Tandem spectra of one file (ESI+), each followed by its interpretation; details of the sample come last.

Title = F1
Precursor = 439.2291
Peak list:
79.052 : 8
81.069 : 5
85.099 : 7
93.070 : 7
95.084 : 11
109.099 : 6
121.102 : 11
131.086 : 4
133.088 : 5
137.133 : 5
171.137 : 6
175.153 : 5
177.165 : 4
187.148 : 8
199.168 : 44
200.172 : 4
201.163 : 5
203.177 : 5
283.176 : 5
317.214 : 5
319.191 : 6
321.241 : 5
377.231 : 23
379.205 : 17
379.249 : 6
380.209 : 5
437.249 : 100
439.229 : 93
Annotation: Composition C21H36NaO8+; not identified further. A better scan would help confirm this. Retention time: 273 s.

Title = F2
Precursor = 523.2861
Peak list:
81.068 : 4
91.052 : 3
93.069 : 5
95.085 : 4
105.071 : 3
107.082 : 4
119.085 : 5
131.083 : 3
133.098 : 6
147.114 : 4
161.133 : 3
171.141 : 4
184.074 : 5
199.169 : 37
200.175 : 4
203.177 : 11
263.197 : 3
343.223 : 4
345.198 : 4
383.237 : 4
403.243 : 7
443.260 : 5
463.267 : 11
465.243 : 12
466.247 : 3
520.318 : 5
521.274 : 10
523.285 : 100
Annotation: Losses from the precursor: C6H12O6 to 343.223. Fragments with one fitting formula: 119.085 C9H11+, 95.085 C7H11+, 93.069 C7H9+. Retention time: 273 s.

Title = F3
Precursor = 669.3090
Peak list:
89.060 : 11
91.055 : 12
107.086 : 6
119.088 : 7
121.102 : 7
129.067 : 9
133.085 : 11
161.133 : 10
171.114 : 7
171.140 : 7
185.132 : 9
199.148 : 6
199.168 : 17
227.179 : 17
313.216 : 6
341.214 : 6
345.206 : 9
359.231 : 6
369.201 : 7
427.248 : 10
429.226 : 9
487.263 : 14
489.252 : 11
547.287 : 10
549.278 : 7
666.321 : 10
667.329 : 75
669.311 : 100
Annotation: Fragments with one fitting formula: 107.086 C8H11+, 89.060 C4H9O2+. Retention time: 274 s.

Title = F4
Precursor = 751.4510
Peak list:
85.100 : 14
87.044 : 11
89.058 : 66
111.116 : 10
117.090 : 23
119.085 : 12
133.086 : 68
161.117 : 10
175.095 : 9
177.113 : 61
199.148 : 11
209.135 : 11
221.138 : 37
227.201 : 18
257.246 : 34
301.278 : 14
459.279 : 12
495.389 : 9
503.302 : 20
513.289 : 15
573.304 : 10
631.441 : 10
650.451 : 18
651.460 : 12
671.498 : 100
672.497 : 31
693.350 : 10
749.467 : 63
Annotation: Fragments with one fitting formula: 161.117 C8H17O3+, 133.086 C6H13O3+, 119.085 C9H11+, 111.116 C8H15+, 87.044 C4H7O2+, 85.100 C6H13+. Retention time: 276 s.

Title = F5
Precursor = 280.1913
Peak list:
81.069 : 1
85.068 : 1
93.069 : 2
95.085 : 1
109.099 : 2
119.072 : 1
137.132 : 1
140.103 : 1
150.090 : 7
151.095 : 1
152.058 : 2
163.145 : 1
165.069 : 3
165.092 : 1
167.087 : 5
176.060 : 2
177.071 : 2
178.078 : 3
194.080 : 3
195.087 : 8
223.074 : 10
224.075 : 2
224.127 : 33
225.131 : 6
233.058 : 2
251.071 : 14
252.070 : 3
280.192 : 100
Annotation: Losses from the precursor: C4H8 to 224.127. Fragments with one fitting formula: 93.069 C7H9+. Retention time: 278 s.

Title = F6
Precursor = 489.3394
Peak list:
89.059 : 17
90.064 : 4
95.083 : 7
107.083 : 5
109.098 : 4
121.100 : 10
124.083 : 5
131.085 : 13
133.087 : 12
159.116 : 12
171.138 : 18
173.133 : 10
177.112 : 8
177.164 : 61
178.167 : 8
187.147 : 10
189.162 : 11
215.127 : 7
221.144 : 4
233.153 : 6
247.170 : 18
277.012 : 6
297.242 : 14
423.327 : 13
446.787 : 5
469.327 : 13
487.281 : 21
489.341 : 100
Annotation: Fragments with one fitting formula: 171.138 C10H19O2+, 159.116 C12H15+, 131.085 C10H11+, 121.100 C9H13+, 89.059 C4H9O2+. Retention time: 286 s.

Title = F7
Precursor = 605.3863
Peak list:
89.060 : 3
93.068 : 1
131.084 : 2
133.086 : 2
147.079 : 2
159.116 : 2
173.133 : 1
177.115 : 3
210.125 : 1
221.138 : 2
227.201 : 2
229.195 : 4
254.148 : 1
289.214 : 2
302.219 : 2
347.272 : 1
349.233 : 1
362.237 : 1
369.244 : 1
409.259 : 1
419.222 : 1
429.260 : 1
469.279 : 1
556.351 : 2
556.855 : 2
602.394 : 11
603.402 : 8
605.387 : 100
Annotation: Fragments with one fitting formula: 159.116 C12H15+, 133.086 C6H13O3+, 131.084 C10H11+, 89.060 C4H9O2+. Retention time: 287 s.

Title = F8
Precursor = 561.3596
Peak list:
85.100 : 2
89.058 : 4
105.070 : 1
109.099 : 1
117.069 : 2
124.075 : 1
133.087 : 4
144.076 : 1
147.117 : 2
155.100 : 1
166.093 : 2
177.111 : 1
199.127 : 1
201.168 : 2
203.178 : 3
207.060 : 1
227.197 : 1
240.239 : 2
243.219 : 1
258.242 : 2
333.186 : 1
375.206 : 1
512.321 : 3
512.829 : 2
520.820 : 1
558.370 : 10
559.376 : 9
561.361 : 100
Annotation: Fragments with one fitting formula: 144.076 C5H10N3O2+, 124.075 C7H10NO+, 117.069 C9H9+, 105.070 C8H9+, 89.058 C4H9O2+, 85.100 C6H13+. Retention time: 288 s.

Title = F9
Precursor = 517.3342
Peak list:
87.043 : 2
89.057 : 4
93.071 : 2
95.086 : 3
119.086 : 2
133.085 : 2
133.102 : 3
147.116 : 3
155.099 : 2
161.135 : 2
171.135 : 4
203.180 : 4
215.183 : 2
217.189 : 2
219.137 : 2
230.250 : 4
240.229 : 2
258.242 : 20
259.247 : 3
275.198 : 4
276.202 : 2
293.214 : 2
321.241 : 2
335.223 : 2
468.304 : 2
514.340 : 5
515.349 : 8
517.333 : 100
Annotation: Fragments with one fitting formula: 147.116 C11H15+, 133.085 C6H13O3+, 95.086 C7H11+, 87.043 C4H7O2+. Retention time: 288 s.

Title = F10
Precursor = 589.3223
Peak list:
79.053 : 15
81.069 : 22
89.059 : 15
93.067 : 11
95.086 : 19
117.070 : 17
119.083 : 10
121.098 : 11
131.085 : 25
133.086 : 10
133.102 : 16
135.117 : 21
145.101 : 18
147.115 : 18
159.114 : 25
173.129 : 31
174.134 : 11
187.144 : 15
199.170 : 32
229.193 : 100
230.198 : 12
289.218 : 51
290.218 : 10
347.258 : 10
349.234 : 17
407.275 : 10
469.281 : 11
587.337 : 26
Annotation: Fragments with one fitting formula: 147.115 C11H15+, 145.101 C11H13+, 135.117 C10H15+, 133.086 C6H13O3+, 131.085 C10H11+, 117.070 C9H9+, 95.086 C7H11+, 89.059 C4H9O2+, 81.069 C6H9+, 79.053 C6H7+. Retention time: 289 s.

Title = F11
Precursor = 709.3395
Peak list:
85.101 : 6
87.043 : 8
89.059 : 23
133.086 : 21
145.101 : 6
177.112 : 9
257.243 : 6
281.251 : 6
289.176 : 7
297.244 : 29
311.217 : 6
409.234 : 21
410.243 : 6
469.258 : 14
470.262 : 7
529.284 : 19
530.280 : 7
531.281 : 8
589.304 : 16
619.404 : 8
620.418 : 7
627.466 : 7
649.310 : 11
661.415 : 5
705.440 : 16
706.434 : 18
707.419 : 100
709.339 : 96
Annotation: Fragments with one fitting formula: 145.101 C11H13+, 89.059 C4H9O2+, 87.043 C4H7O2+, 85.101 C6H13+. Retention time: 290 s.

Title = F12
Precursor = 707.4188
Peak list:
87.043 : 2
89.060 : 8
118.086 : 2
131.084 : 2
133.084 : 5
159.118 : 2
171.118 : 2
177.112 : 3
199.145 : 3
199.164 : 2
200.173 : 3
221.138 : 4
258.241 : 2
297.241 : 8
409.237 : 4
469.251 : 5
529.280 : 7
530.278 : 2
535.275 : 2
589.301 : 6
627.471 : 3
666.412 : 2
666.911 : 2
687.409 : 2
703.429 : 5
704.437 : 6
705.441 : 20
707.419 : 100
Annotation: Fragments with one fitting formula: 118.086 C5H12NO2+, 87.043 C4H7O2+. Retention time: 290 s.

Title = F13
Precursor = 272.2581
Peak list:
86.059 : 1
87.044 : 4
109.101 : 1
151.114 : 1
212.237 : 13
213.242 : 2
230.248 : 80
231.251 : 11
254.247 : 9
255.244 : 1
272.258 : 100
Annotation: Tentatively N-dodecyl-N-(2-hydroxyethyl)acetamide, CCCCCCCCCCCCN(CCO)C(C)=O or a related isomer (C16H33NO2, [M+H]+). Likely class: Carboxylic acids and derivatives. Estimated probability 0.70. Retention time: 294 s.
Candidates for C16H33NO2 [M+H]+, with the chance of each: N-dodecyl-N-(2-hydroxyethyl)acetamide, CCCCCCCCCCCCN(CCO)C(C)=O 70% | other 30%
Peaks: 87.044 = C4H7O2+ | 212.237 = C14H30N+ loss of C2H4O2 | 230.248 = C14H32NO+ loss of C2H2O | 254.247 = C16H32NO+ loss of H2O | 272.258 = C16H34NO2+ (precursor)

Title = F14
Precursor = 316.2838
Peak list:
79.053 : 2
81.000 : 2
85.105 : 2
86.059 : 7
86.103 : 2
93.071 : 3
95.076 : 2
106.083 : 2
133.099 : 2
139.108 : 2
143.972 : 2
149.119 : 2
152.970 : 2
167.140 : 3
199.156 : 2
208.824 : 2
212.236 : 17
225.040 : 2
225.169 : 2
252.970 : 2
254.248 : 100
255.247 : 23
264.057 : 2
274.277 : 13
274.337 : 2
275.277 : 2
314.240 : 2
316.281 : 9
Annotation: Best ion formula, uncertain: C18H38NO3+. A better scan would help confirm this. Estimated probability 0.82. Retention time: 296 s.
Peaks: 86.059 = C4H8NO+ | 212.236 = C14H30N+ | 254.248 = C16H32NO+ loss of C2H6O2 | 316.281 = C18H38NO3+ (precursor)

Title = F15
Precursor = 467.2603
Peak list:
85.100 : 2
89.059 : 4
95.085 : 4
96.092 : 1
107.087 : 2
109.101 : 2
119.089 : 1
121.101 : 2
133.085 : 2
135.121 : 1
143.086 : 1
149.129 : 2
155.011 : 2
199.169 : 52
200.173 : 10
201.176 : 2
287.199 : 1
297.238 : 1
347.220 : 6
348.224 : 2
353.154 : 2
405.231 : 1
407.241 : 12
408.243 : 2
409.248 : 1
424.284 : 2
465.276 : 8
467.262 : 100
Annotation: Ion C23H40NaO8+, likely [M+Na]+ of C23H40O8; structure open. Estimated probability 0.84. Retention time: 296 s.
Peaks: 85.100 = C6H13+ | 89.059 = C4H9O2+ | 95.085 = C7H11+ | 199.169 = C12H23O2+ | 347.220 = C21H31O4+ | 353.154 = C16H26NaO7+ | 407.241 = C23H35O6+ loss of H5NaO2 | 467.262 = C23H40NaO8+ (precursor)

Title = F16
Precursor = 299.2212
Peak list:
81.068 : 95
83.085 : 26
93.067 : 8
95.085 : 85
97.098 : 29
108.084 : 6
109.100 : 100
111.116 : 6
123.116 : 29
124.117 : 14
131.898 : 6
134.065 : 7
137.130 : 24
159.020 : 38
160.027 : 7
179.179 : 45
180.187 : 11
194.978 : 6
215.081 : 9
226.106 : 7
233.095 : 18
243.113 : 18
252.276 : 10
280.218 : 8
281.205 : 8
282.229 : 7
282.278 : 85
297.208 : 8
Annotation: Composition C17H31O4+; not identified further. A better scan would help confirm this. Some main peaks are unassigned, so the spectrum may be mixed. Retention time: 302 s.

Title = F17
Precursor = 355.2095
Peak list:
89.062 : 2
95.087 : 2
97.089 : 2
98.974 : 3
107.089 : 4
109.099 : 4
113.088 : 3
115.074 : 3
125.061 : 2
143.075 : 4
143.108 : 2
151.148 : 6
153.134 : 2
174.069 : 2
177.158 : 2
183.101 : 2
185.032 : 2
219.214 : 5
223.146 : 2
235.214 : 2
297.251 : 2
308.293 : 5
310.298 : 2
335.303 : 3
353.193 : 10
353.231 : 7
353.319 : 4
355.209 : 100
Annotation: Fragments with one fitting formula: 151.148 C11H19+. Retention time: 303 s.

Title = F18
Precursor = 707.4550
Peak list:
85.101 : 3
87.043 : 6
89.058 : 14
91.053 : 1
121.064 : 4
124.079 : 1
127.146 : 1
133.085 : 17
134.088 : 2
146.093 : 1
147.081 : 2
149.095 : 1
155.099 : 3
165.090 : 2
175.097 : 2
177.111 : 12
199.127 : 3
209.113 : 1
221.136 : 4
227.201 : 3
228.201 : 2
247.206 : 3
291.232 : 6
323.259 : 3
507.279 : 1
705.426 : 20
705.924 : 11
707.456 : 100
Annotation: Ion C36H67O13+, likely [M+H]+ of C36H66O13; structure open. Likely class: Phenol ethers. Estimated probability 0.75. Retention time: 314 s.
Candidates for C36H66O13 [M+H]+, with the chance of each: CCCCCCc1ccc(OCCOCCOCCOCCOCCOCCOCCOCCOCCOCCOCCOCCO)cc1 43% | CCCCCCOCCOCCOCCOCCOCCOCCOCCOCCOCCOCCOCCOCCOc1ccccc1 5% | other 52%
Peaks: 85.101 = C6H13+ | 87.043 = C4H7O2+ | 89.058 = C4H9O2+ | 91.053 = C7H7+ | 121.064 = C8H9O+ | 133.085 = C6H13O3+ | 149.095 = C10H13O+ | 165.090 = C10H13O2+ | 177.111 = C8H17O4+ | 291.232 = C19H31O2+ | 507.279 = C24H43O11+ | 707.456 = C36H67O13+ (precursor)

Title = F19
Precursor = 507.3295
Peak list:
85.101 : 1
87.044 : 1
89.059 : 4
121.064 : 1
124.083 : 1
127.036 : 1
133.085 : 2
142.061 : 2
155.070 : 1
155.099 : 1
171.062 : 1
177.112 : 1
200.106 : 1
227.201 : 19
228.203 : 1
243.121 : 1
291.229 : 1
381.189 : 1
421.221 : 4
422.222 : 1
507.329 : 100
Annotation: Ion C27H48NaO7+, likely [M+Na]+ of C27H48O7; structure open. Retention time: 318 s.

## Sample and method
Species: Homo sapiens
Mass spectrometer: maXis
Preparation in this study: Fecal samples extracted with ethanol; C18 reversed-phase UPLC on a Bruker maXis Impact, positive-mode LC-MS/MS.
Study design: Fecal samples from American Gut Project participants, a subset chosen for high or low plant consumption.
Material: feces
Extract: ethanol
Method: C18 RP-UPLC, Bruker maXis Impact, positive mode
Study: AGP high/low plant consumption subset
Keywords: fecal, human
MassIVE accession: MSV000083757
